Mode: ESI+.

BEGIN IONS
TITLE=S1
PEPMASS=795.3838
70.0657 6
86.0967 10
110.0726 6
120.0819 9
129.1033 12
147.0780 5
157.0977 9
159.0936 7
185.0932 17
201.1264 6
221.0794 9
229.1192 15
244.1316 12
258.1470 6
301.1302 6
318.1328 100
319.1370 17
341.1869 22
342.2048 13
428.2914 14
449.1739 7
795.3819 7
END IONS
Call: Fragments with one fitting formula: 86.0967 C5H12N+, 70.0657 C4H8N+. RT 233 s.

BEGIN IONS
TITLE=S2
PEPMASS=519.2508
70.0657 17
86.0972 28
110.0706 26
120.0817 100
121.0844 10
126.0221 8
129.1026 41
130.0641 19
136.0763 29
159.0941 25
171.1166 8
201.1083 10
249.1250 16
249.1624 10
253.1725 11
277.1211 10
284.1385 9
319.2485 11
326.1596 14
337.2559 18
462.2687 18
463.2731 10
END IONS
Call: Fragments with one fitting formula: 171.1166 C13H15+, 130.0641 C9H8N+, 110.0706 C5H8N3+, 70.0657 C4H8N+. RT 233 s.

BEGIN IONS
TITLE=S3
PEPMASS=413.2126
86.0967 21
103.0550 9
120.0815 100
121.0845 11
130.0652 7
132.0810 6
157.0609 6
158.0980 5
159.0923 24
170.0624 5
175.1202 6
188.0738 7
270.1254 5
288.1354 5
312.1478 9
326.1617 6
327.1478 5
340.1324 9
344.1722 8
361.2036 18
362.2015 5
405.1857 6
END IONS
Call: Fragments with one fitting formula: 132.0810 C9H10N+, 130.0652 C9H8N+, 86.0967 C5H12N+. RT 234 s.

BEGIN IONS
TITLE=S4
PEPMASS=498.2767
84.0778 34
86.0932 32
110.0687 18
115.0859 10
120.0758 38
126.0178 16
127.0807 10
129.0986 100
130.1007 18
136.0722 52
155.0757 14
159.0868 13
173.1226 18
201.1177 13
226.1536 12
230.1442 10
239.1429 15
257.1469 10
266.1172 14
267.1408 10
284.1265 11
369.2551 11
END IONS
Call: Fragments with one fitting formula: 126.0178 C5H4NO3+, 115.0859 C5H11N2O+. RT 245 s.

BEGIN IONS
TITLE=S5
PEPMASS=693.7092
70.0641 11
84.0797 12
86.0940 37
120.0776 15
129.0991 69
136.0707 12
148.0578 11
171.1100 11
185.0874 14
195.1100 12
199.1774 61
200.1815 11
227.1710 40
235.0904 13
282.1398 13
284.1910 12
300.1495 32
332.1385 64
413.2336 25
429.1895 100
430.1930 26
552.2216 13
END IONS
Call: Fragments with one fitting formula: 84.0797 C5H10N+, 70.0641 C4H8N+. RT 246 s.

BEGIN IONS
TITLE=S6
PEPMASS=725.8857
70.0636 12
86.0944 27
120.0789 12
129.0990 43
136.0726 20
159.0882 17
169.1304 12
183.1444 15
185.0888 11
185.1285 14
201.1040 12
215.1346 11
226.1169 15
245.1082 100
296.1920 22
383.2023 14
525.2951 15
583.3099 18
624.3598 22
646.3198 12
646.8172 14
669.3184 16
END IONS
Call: No annotation. RT 250 s.

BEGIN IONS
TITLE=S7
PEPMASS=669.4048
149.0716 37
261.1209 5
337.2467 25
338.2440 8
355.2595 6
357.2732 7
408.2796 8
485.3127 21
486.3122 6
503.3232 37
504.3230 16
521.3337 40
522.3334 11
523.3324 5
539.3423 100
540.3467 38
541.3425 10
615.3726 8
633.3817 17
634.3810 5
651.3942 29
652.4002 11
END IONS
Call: Precursor loses H2O to 651.3942, 2 H2O to 633.3817. RT 321 s.

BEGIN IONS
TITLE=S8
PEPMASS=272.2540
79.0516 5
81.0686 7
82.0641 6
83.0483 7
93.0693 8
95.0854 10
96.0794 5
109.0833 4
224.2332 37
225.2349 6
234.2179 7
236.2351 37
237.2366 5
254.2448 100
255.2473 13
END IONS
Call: Unknown. RT 334 s.

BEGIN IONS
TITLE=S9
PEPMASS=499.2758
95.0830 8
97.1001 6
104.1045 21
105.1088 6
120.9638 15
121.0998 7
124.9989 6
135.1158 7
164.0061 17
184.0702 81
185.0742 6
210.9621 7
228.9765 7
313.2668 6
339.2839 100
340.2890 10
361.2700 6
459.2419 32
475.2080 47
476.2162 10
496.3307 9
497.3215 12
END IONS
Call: Fragments with one fitting formula: 135.1158 C10H15+, 97.1001 C7H13+. RT 392 s.

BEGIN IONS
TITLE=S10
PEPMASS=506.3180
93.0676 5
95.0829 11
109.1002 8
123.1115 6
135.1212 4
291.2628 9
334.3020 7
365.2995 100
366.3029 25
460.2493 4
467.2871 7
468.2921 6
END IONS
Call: Precursor loses C2H8NO4P to 365.2995. Fragments with one fitting formula: 109.1002 C8H13+. RT 402 s.

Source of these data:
Organism or sample type: Mus musculus
Mass spectrometer: impact
Method: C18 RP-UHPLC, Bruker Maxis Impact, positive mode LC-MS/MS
